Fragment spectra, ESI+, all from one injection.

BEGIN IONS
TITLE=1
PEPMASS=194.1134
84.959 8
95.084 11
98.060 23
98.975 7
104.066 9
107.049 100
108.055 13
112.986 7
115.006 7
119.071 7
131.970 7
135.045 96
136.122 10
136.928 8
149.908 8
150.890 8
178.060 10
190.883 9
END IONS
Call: Small ions: 119.071 C5H11O3+. No formula scored well. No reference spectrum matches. Retention 275 s.

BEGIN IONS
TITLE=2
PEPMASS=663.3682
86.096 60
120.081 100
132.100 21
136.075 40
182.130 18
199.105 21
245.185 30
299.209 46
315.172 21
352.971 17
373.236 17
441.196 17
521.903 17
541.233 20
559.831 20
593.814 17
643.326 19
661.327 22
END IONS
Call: Small ions: 120.081 C8H10N+, 86.096 C5H12N+. Commonly read as 120.081 (phenylalanine immonium), 86.096 (leucine or isoleucine immonium), though other structures fit. No formula scored well. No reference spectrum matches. Retention 180 s.

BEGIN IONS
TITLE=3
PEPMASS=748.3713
84.080 23 C5H10N+
86.096 47 C5H12N+
120.078 33
129.102 24 C6H13N2O+
183.149 48 C10H19N2O+
205.102 17
211.146 22
317.137 20
318.181 18 C17H24N3O3+
323.200 18
326.182 23 C14H24N5O4+
334.160 21
373.722 16
415.238 100
416.236 31
477.231 16
523.933 16
668.289 16
END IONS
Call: Best ion formula, uncertain: C35H54N7O9S+. This scan alone may not settle the call. Confidence 0.75. Retention 181 s.
Ranked candidates for C35H53N7O9S [M+H]+: 0.16 CSCCC(NC(=O)C(NC(=O)C(N)C(C)O)C(C)O)C(=O)N1CCCC1C(=O)NC(CC(C)C)C(=O)NC(Cc1c[nH]c2ccccc12)C(=O)O | 0.84 none of these

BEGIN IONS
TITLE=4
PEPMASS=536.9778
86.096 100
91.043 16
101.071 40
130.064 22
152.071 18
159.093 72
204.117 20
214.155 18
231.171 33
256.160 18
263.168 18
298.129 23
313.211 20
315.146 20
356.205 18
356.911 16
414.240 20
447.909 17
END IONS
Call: Small ions: 152.071 C8H10NO2+, 130.064 C9H8N+, 101.071 C4H9N2O+, 86.096 C5H12N+. Commonly read as 130.064 (indole methylene), 86.096 (leucine or isoleucine immonium), though other structures fit. No formula scored well. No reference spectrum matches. Retention 186 s.

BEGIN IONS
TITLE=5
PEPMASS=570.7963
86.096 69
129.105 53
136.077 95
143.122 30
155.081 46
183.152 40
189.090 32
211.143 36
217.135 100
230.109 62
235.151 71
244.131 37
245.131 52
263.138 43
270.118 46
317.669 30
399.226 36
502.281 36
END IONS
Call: Small ions: 86.096 C5H12N+. Commonly read as 86.096 (leucine or isoleucine immonium), though other structures fit. No formula scored well. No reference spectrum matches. Retention 156 s.

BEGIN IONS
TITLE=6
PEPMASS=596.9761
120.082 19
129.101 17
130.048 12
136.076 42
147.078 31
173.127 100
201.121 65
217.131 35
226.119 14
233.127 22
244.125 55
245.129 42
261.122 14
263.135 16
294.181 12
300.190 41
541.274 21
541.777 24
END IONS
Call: Small ions: 136.076 C8H10NO+. Commonly read as 136.076 (tyrosine immonium), though other structures fit. No formula scored well. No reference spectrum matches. Retention 170 s.

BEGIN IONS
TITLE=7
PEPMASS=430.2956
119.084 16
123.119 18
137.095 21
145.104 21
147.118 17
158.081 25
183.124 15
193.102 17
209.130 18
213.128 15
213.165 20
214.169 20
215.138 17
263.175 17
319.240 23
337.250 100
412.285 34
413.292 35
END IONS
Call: Ion formula C26H40NO4+; adduct and structure open. Retention 255 s.

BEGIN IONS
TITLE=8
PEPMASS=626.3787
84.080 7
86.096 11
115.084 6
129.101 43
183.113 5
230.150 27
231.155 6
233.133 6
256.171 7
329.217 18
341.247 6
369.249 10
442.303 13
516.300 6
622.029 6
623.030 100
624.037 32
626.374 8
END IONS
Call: Small ions: 86.096 C5H12N+, 84.080 C5H10N+. No formula scored well. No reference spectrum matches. Retention 154 s.

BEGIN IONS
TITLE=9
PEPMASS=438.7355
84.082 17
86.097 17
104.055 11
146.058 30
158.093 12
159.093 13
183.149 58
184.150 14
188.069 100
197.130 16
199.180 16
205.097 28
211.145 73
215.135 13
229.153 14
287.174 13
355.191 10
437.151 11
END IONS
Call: Small ions: 86.097 C5H12N+. Commonly read as 86.097 (leucine or isoleucine immonium), though other structures fit. No formula scored well. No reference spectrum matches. Retention 160 s.

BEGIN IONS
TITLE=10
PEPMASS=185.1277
84.079 7
86.096 100 C5H12N+
87.098 9
95.083 9
96.053 6
97.065 12 C6H9O+
97.971 7
98.097 10 C6H12N+
111.057 7
112.114 37
113.034 27 C4H5N2O2+
113.120 14
114.089 18
123.084 5
128.059 12
140.000 6
150.052 5
152.085 6
END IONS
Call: Best ion formula, uncertain: C9H17N2O2+. Likely class: Carboxylic acids and derivatives. Confidence 0.52. Retention 148 s.

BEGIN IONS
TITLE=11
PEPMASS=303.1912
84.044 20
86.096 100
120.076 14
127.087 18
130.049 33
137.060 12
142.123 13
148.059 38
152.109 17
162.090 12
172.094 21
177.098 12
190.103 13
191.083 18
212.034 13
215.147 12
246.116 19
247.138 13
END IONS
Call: Best ion formula, uncertain: C14H27N2O5+. This scan alone may not settle the call. Some main peaks are unassigned, so the spectrum may be mixed. Retention 157 s.

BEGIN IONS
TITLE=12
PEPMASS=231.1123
125.071 13 C6H9N2O+
130.064 19 C9H8N+ indolylmethyl (quinolinium)
143.073 33 C10H9N+•
144.080 10 C10H10N+
146.059 20 C9H8NO+
154.065 9 C11H8N+
155.071 9
156.082 7
157.089 10
158.025 7
158.097 100 C11H12N+
159.100 19
168.081 31
181.096 13 C9H13N2O2+
183.087 9
196.078 9
212.038 17
214.089 7
END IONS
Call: [M+H]+ of C13H14N2O2, probably Tetrahydroharman-3-carboxylic acid, CC1NC(C(=O)O)Cc2c1[nH]c1ccccc21. Likely class: Harmala alkaloids. Confidence 0.70. Retention 147 s.
Ranked candidates for C13H14N2O2 [M+H]+: 0.70 Tetrahydroharman-3-carboxylic acid, CC1NC(C(=O)O)Cc2c1[nH]c1ccccc21 | 0.04 CC1c2c([nH]c3ccccc23)CNC1C(=O)O | 0.26 none of these

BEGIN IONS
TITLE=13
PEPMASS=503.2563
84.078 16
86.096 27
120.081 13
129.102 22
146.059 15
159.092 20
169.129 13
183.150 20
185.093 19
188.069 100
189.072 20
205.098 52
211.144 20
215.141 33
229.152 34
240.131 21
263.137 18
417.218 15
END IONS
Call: Small ions: 159.092 C10H11N2+, 120.081 C8H10N+, 86.096 C5H12N+. Commonly read as 159.092 (tryptophan immonium), 86.096 (leucine or isoleucine immonium), though other structures fit. No formula scored well. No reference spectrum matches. Retention 162 s.

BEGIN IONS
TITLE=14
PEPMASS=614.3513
86.060 17 C4H8NO+
86.096 25 C5H12N+
120.080 14 C8H10N+
129.103 27 C6H13N2O+
157.098 23
189.087 100 C7H13N2O4+
190.090 11
197.164 20 C11H21N2O+
211.145 12
225.159 19 C12H21N2O2+
256.167 23
285.190 21
299.209 20
313.187 43 C14H25N4O4+
314.194 14
324.225 14
327.203 25 C15H27N4O4+
398.280 31 C24H36N3O2+
END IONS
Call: Ion C27H48N7O9+, likely [M+H]+ of C27H47N7O9; structure open. Confidence 0.86. Retention 149 s.

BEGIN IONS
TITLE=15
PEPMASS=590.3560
86.095 57 C5H12N+
120.082 28
129.102 18 C6H13N2O+
136.077 34
159.090 15 C10H11N2+
188.068 14
213.161 12
227.100 13
233.128 100 C13H17N2O2+
234.132 17
261.124 75 C14H17N2O3+
262.126 21
263.135 14 C9H19N4O5+
279.135 17 C17H17N3O+•
281.150 74 C14H21N2O4+
282.149 15 C18H20NO2+
378.201 93 C19H28N3O5+
379.209 24 C21H31O6+
END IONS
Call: Ion C30H48N5O7+, likely [M+H]+ of C30H47N5O7; structure open. Confidence 0.84. Retention 162 s.

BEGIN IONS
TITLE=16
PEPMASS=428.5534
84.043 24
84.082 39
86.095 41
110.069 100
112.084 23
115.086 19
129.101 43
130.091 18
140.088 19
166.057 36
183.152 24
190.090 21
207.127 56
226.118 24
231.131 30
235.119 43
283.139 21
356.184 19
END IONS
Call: Small ions: 115.086 C5H11N2O+, 84.043 C4H6NO+. Commonly read as 84.043 (glutamate or glutamine fragment), though other structures fit. No formula scored well. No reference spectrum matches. Retention 133 s.

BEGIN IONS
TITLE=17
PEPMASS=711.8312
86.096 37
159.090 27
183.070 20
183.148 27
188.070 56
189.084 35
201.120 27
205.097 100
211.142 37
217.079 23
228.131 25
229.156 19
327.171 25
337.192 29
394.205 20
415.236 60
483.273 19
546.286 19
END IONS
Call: Small ions: 86.096 C5H12N+. Commonly read as 86.096 (leucine or isoleucine immonium), though other structures fit. No formula scored well. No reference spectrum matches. Retention 160 s.

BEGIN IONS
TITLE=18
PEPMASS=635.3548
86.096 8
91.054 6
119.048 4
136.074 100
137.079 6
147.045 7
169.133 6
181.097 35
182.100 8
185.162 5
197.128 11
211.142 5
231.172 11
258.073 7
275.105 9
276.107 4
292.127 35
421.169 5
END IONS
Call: Small ions: 169.133 C9H17N2O+, 91.054 C7H7+, 86.096 C5H12N+. No formula scored well. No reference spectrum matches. Retention 202 s.

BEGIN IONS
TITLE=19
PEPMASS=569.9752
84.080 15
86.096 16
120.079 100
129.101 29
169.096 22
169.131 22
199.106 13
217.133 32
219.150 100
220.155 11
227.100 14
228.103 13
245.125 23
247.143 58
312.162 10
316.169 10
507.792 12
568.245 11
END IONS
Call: Small ions: 86.096 C5H12N+, 84.080 C5H10N+. Commonly read as 86.096 (leucine or isoleucine immonium), though other structures fit. No formula scored well. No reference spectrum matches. Retention 165 s.

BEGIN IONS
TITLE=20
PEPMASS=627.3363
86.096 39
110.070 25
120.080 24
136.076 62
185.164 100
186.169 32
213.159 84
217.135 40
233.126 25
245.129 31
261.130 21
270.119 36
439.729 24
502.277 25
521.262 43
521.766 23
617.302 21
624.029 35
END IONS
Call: Small ions: 136.076 C8H10NO+, 120.080 C8H10N+, 86.096 C5H12N+. Commonly read as 136.076 (tyrosine immonium), 120.080 (phenylalanine immonium), 86.096 (leucine or isoleucine immonium), though other structures fit. No formula scored well. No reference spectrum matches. Retention 161 s.

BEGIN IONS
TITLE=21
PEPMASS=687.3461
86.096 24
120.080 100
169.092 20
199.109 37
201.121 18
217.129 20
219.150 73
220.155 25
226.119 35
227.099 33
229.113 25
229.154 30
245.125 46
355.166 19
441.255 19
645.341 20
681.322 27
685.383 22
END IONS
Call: Small ions: 120.080 C8H10N+, 86.096 C5H12N+. Commonly read as 120.080 (phenylalanine immonium), 86.096 (leucine or isoleucine immonium), though other structures fit. No formula scored well. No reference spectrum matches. Retention 165 s.

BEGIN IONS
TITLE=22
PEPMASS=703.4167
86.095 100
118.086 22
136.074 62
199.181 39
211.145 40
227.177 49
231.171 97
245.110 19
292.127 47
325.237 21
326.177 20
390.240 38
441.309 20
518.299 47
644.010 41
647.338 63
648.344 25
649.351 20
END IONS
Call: Small ions: 118.086 C5H12NO2+, 86.095 C5H12N+. Commonly read as 86.095 (leucine or isoleucine immonium), though other structures fit. No formula scored well. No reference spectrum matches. Retention 214 s.

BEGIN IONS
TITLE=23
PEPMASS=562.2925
86.061 12
86.095 19 C5H12N+
101.070 12 C4H9N2O+
110.072 12
120.081 22 C8H10N+
129.101 21
130.085 10
143.118 24 C7H15N2O+
171.076 11 C7H11N2O3+
175.108 20 C7H15N2O3+
183.146 11
185.090 18 C6H11N5O2+•
197.126 10 C8H15N5O+•
203.101 19
226.122 10
227.109 12 C12H19O2S+
229.155 100 C11H21N2O3+
230.154 11 C15H20NO+
END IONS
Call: Ion C24H44N5O8S+, likely [M+H]+ of C24H43N5O8S; structure open. This scan alone may not settle the call. Confidence 0.88. Retention 154 s.

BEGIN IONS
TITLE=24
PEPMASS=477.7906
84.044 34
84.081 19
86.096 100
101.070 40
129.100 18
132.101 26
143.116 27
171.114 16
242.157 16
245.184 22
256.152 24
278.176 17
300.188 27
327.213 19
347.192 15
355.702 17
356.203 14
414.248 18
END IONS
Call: Small ions: 101.070 C4H9N2O+, 86.096 C5H12N+, 84.081 C5H10N+, 84.044 C4H6NO+. Commonly read as 86.096 (leucine or isoleucine immonium), 84.081 (lysine or pipecolate immonium), 84.044 (glutamate or glutamine fragment), though other structures fit. No formula scored well. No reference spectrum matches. Retention 150 s.

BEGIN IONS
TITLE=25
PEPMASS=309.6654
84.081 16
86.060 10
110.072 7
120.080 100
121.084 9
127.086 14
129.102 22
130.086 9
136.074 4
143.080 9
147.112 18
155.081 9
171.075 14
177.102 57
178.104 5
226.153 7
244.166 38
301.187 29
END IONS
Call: Small ions: 86.060 C4H8NO+, 84.081 C5H10N+. Commonly read as 84.081 (lysine or pipecolate immonium), though other structures fit. No formula scored well. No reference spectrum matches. Retention 136 s.

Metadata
Species: Cutibacterium acnes
Acquired on: maXis
Preparation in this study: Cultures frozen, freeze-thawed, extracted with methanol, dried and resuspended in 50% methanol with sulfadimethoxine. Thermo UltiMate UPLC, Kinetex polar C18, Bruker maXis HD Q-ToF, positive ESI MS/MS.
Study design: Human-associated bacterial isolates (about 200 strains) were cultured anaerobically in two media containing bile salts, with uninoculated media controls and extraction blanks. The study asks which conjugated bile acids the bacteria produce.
Extract: methanol
Strain: Propionibacterium acnes HL030PA2
Material: bacterial culture
Time: 72 h anaerobic incubation
Medium: fecal culture medium with bile salts
Method: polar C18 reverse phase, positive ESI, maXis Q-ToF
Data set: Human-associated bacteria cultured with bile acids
